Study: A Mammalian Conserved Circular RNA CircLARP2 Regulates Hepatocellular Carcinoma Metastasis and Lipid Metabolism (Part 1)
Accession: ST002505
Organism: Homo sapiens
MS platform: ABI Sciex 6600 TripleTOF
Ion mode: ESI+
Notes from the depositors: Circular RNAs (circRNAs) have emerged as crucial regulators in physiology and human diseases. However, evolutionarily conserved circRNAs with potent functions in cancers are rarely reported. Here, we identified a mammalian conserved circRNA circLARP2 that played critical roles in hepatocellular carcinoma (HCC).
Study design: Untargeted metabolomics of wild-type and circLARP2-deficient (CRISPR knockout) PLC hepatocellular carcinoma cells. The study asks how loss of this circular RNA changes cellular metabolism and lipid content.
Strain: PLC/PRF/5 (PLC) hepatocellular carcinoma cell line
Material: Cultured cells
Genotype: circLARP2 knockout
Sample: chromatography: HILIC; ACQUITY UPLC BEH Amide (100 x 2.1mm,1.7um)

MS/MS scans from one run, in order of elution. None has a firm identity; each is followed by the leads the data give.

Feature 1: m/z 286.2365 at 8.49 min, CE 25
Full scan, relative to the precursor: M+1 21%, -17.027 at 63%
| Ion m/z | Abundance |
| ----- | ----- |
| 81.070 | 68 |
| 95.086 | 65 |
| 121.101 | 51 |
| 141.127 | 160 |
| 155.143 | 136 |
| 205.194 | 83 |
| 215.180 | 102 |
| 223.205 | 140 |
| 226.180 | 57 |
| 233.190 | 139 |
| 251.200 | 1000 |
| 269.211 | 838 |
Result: Likely formula C16H28O3 ([M+NH4]+, ion C16H32NO3+).
Assigned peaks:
- 269.211 C16H29O3+
- 251.200 C16H27O2+
- 233.190 C16H25O+
- 226.180 C13H24NO2+
- 223.205 C15H27O+
- 215.180 C16H23+
- 205.194 C15H25+
- 155.143 C10H19O+
- 141.127 C9H17O+
- 121.101 C9H13+
- 95.086 C7H11+
- 81.070 C6H9+

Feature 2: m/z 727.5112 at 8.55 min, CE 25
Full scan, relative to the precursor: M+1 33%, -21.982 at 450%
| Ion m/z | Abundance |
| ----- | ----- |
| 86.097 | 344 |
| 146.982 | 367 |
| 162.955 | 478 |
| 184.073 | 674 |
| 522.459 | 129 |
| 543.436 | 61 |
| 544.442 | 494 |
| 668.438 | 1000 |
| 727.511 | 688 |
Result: Mass differences fit C3H9N to 668.438. Small ions: 86.097 C5H12N+.

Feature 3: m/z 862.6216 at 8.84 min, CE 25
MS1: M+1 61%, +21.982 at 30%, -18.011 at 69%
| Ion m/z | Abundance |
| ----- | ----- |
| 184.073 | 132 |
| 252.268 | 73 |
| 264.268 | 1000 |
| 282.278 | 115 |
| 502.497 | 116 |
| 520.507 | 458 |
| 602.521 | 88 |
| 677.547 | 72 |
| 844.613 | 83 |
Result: Tentatively the lipid Hex2Cer 34:1;O2 (C46H87NO13, [M+H]+).
Assigned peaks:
- 844.613 C46H86NO12+
- 502.497 C34H64NO+
- 282.278 C18H36NO+
- 264.268 C18H34N+
- 252.268 C17H34N+
- 184.073 C9H12O4+•
